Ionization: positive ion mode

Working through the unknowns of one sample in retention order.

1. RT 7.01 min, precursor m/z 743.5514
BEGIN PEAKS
89.0597  45% C4H9O2+
117.0912  9% C6H13O2+
133.0857  55%
177.1122  35%
221.1372  15% C10H21O5+
265.1635  10% C12H25O6+
285.2781  21% C18H37O2+
329.3067  15%
547.3312  9% C24H51O13+
743.5511  100% C38H79O13+ precursor
END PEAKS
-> C38H79O13+; most likely C38H78O13 as [M+H]+. No structure assigned. Likely class: Organooxygen compounds. Estimated probability 0.81.
Ranked candidates for C38H78O13 [M+H]+: CCCCCCCCCCCCCCOCCOCCOCCOCCOCCOCCOCCOCCOCCOCCOCCOCCO 46%; other 54%

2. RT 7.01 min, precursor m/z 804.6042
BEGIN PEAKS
89.0599  21% C4H9O2+
117.0912  4% C6H13O2+
133.0849  20%
177.1123  17%
435.3582  7%
743.5517  24% C38H79O13+ (C2H7NO lost)
744.5531  6%
787.5768  8% C40H83O14+ (NH3 lost)
802.5162  4%
804.6051  100% C40H86NO14+ precursor
END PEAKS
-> C40H86NO14+; most likely C40H82O14 as [M+NH4]+. No structure assigned. This scan alone may not settle the call. Estimated probability 0.72.
Ranked candidates for C40H82O14 [M+NH4]+: CCCCCCCCCCCCCCOCCOCCOCCOCCOCCOCCOCCOCCOCCOCCOCCOCCOCCO 23%; other 77%

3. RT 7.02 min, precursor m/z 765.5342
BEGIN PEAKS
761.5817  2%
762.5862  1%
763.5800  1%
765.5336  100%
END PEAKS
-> Ion formula probably C38H78NaO13+. Another ion of the same compound would help confirm this.

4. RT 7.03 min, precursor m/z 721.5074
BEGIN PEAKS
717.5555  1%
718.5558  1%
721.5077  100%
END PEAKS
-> Composition C36H74NaO12+; not identified further. Another ion of the same compound would help confirm this.

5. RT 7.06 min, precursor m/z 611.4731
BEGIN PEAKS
85.1010  9% C6H13+
89.0599  68% C4H9O2+
133.0853  59%
177.1120  48%
197.2249  8%
221.1379  17% C10H21O5+
285.2785  27% C18H37O2+
329.3061  23% C20H41O3+
415.2534  23% C18H39O10+
611.4723  100% C32H67O10+ precursor
END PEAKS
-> [M+H]+ of C32H66O10; probably CCCCCCCCCCCCCCOCCOCCOCCOCCOCCOCCOCCOCCOCCO or a near isomer. Likely class: Organooxygen compounds. Estimated probability 0.72.
Ranked candidates for C32H66O10 [M+H]+: CCCCCCCCCCCCCCOCCOCCOCCOCCOCCOCCOCCOCCOCCO 72%; other 28%

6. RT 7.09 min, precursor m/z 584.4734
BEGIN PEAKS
89.0593  17% C4H9O2+
133.0850  15%
177.1123  9%
285.2798  5% C18H37O2+
329.3059  3%
371.2256  4% C16H35O9+
567.4473  60% C30H63O9+ (NH3 lost)
568.4510  18%
569.4537  5%
584.4729  100% C30H66NO9+ precursor
END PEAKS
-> Tentatively CCCCCCCCCCCCCCOCCOCCOCCOCCOCCOCCOCCOCCO or a related isomer (C30H62O9, [M+NH4]+). Likely class: Organooxygen compounds. Estimated probability 0.51.
Ranked candidates for C30H62O9 [M+NH4]+: CCCCCCCCCCCCCCOCCOCCOCCOCCOCCOCCOCCOCCO 51%; other 49%

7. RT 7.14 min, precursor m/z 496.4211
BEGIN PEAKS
89.0600  15%
133.0864  18%
177.1118  10%
283.1742  13% C12H27O7+
285.2792  8%
329.3010  4%
435.3664  4% C24H51O6+ (C2H7NO lost)
479.3946  100% C26H55O7+ (NH3 lost)
480.3969  22%
496.4214  30% C26H58NO7+ precursor
END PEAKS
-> Tentatively 3,6,9,12,15,18-Hexaoxadotriacontan-1-ol, CCCCCCCCCCCCCCOCCOCCOCCOCCOCCOCCO or a related isomer (C26H54O7, [M+NH4]+). Likely class: Organooxygen compounds. Estimated probability 0.67.
Ranked candidates for C26H54O7 [M+NH4]+: 3,6,9,12,15,18-Hexaoxadotriacontan-1-ol, CCCCCCCCCCCCCCOCCOCCOCCOCCOCCOCCO 67%; other 33%

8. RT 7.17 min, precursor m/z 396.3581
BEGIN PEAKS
112.0366  2%
113.0708  51% C5H9N2O+
114.0727  3%
129.0644  10%
130.0975  55% C5H12N3O+
131.0999  3%
310.3069  5%
394.3452  1%
396.3582  100% C23H46N3O2+ precursor
END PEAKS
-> Ion formula probably C23H46N3O2+. This scan alone may not settle the call. Estimated probability 0.79.

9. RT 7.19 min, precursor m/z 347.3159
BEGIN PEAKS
85.1011  11% C6H13+
89.0594  76%
90.0636  3%
111.1175  3%
113.1341  8%
127.1467  6%
133.0866  23%
151.0962  100% C6H15O4+
197.2236  3%
347.3158  16% C20H43O4+ precursor
END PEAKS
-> [M+H]+ of C20H42O4; probably 2-[2-(2-tetradecoxyethoxy)ethoxy]ethanol, CCCCCCCCCCCCCCOCCOCCOCCO or a near isomer. Likely class: Organooxygen compounds. Estimated probability 0.72.
Ranked candidates for C20H42O4 [M+H]+: 2-[2-(2-tetradecoxyethoxy)ethoxy]ethanol, CCCCCCCCCCCCCCOCCOCCOCCO 72%; other 28%

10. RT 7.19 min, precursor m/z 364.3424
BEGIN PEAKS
85.0989  7%
89.0585  50%
129.0646  8%
133.0844  28%
151.0966  76% C6H15O4+
152.1011  10%
285.2926  5%
347.3155  100% C20H43O4+ (NH3 lost)
348.2913  7%
348.3209  28%
END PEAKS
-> C20H46NO4+; most likely C20H42O4 as [M+NH4]+. No structure assigned. This scan alone may not settle the call. Estimated probability 0.70.
Ranked candidates for C20H42O4 [M+NH4]+: 2-[2-(2-tetradecoxyethoxy)ethoxy]ethanol, CCCCCCCCCCCCCCOCCOCCOCCO 24%; other 76%

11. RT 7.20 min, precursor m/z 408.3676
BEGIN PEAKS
89.0601  27%
107.0760  7%
151.0964  19% C6H15O4+
177.1145  15%
195.1216  32% C8H19O5+
196.1262  5%
347.3153  56% C20H43O4+ (C2H7NO lost)
348.3171  17%
391.3401  100% C22H47O5+ (NH3 lost)
392.3493  17%
END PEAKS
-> Tentatively 2-[2-[2-(2-tetradecoxyethoxy)ethoxy]ethoxy]ethanol, CCCCCCCCCCCCCCOCCOCCOCCOCCO or a related isomer (C22H46O5, [M+NH4]+). Likely class: Organooxygen compounds. Estimated probability 0.58.
Ranked candidates for C22H46O5 [M+NH4]+: 2-[2-[2-(2-tetradecoxyethoxy)ethoxy]ethoxy]ethanol, CCCCCCCCCCCCCCOCCOCCOCCOCCO 58%; other 42%

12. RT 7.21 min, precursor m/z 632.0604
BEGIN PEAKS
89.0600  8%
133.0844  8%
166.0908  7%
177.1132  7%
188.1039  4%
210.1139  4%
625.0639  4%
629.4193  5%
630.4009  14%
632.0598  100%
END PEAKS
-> By mass alone: 89.0600 C4H9O2+. Often a marker: 89.0600 (polyethylene glycol unit); isomers are possible.

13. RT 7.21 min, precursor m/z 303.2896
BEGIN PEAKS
85.1025  26%
89.0594  66%
99.1185  14%
107.0702  100% C4H11O3+
108.0733  21%
113.1316  10% C8H17+
125.1301  4%
141.1655  6%
247.2066  6%
303.2921  12% C18H39O3+ precursor
END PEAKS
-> Ion formula probably C18H39O3+. This scan alone may not settle the call. Estimated probability 0.77.
Ranked candidates for C18H38O3 [M+H]+: 2-(2-tetradecoxyethoxy)ethanol, CCCCCCCCCCCCCCOCCOCCO 10%; 2-methoxy-3-tetradecoxypropan-1-ol, CCCCCCCCCCCCCCOCC(CO)OC 6%; 2-(2-tetradecan-4-yloxyethoxy)ethanol, CCCCCCCCCCC(CCC)OCCOCCO 5%; 2-(2-tetradecan-7-yloxyethoxy)ethanol, CCCCCCCC(CCCCCC)OCCOCCO 3%; 2-[2-(8-ethyldodecan-6-yloxy)ethoxy]ethanol, CCCCCC(CC(CC)CCCC)OCCOCCO 3%; other 73%

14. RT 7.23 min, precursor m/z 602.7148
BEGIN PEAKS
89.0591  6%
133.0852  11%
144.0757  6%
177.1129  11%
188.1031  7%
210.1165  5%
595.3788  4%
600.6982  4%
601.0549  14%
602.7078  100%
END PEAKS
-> By mass alone: 89.0591 C4H9O2+. Often a marker: 89.0591 (polyethylene glycol unit); isomers are possible.

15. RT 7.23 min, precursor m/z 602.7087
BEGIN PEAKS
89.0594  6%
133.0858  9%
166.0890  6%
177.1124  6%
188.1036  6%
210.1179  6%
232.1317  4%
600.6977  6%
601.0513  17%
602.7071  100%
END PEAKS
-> By mass alone: 89.0594 C4H9O2+. Often a marker: 89.0594 (polyethylene glycol unit); isomers are possible.

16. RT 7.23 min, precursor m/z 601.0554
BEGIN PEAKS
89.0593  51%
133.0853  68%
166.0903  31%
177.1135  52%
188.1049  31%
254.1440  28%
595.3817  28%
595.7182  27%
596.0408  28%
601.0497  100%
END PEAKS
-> By mass alone: 89.0593 C4H9O2+. Often a marker: 89.0593 (polyethylene glycol unit); isomers are possible.

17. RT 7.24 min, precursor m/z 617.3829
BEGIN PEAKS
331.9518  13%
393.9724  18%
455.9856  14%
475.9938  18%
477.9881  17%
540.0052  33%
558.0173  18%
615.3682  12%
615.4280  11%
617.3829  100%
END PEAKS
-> No confident match or formula.

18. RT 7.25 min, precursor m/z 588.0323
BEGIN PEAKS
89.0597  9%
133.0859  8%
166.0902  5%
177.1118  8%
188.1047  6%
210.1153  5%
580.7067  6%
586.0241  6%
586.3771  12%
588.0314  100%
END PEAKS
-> By mass alone: 89.0597 C4H9O2+. Often a marker: 89.0597 (polyethylene glycol unit); isomers are possible.

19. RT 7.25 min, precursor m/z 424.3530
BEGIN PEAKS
95.0873  3%
113.0697  23%
130.0971  16% C5H12N3O+
141.0652  36% C6H9N2O2+
142.0695  3%
158.0926  74% C6H12N3O2+
159.0960  5%
310.3116  3%
396.3608  5%
424.3518  100% C24H46N3O3+ precursor
END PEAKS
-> Ion formula probably C24H46N3O3+. This scan alone may not settle the call. Estimated probability 0.89.

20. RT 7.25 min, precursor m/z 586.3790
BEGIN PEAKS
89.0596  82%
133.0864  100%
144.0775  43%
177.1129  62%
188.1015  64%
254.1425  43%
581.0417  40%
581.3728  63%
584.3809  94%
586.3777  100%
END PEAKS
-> Ion formula probably C27H56NO12+. The call may need more than this one scan.

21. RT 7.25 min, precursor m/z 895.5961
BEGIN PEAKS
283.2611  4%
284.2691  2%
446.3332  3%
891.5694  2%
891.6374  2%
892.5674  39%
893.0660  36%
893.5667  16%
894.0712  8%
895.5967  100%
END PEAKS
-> Ion formula probably C44H88NaO16+. Another ion of the same compound would help confirm this.

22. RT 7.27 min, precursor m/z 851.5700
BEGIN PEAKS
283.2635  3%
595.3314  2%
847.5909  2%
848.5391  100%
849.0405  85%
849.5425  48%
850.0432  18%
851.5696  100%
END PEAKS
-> Ion formula probably C42H84NaO15+. Another ion of the same compound would help confirm this.

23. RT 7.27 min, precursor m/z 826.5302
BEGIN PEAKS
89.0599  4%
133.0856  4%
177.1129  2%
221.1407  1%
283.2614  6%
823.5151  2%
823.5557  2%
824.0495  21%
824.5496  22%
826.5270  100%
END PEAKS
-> By mass alone: 89.0599 C4H9O2+. Often a marker: 89.0599 (polyethylene glycol unit); isomers are possible.

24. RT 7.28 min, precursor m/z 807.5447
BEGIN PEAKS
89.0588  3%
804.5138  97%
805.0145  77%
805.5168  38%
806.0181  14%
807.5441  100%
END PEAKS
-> Ion formula probably C40H80NaO14+. Another ion of the same compound would help confirm this.

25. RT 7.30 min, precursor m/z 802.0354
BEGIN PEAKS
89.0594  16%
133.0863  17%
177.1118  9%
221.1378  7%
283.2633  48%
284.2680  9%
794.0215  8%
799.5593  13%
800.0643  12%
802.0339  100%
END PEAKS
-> By mass alone: 89.0594 C4H9O2+. Often a marker: 89.0594 (polyethylene glycol unit); isomers are possible.

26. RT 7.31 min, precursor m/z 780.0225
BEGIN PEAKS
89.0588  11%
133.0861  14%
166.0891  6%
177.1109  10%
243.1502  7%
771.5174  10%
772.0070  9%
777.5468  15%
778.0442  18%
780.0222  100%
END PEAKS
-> Unknown.

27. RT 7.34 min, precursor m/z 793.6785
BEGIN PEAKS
114.0547  12% C5H8NO2+
131.0813  47% C5H11N2O2+
132.0844  2%
397.3429  100% C23H45N2O3+
398.3459  28%
399.3488  4%
END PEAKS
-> Ion formula probably C46H89N4O6+. Another ion of the same compound would help confirm this. Estimated probability 0.65.

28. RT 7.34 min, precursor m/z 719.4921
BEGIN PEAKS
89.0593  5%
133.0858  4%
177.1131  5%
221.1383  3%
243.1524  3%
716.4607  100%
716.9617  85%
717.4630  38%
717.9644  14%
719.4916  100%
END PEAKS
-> Ion formula probably C36H72NaO12+. Much of the strong signal is not assigned to this ion.

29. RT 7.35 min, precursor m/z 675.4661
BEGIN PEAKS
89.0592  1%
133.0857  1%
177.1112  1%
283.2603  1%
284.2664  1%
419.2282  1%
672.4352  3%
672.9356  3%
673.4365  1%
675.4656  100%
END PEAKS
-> Ion formula probably C34H68NaO11+.

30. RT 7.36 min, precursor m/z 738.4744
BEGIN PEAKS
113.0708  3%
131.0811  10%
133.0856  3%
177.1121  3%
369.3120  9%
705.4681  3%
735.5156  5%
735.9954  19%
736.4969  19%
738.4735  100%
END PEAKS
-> By mass alone: 131.0811 C5H11N2O2+, 113.0708 C5H9N2O+.

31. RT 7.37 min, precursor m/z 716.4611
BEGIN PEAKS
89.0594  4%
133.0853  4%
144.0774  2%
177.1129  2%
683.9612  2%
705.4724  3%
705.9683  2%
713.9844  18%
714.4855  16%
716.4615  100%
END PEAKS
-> Ion formula probably C34H70NO12S+. This scan alone may not settle the call.

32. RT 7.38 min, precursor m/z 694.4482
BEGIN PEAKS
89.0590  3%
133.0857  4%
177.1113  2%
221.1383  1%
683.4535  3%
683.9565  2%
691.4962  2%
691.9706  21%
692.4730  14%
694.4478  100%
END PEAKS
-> By mass alone: 89.0590 C4H9O2+.

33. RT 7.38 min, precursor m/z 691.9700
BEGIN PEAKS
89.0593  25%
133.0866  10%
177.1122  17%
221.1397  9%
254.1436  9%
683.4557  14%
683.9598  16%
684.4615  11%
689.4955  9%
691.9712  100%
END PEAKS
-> By mass alone: 89.0593 C4H9O2+. Often a marker: 89.0593 (polyethylene glycol unit); isomers are possible.

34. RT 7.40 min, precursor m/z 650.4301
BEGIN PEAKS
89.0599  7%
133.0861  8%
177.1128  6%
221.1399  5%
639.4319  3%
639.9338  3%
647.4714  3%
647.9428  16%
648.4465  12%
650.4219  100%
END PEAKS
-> By mass alone: 89.0599 C4H9O2+. Often a marker: 89.0599 (polyethylene glycol unit); isomers are possible.
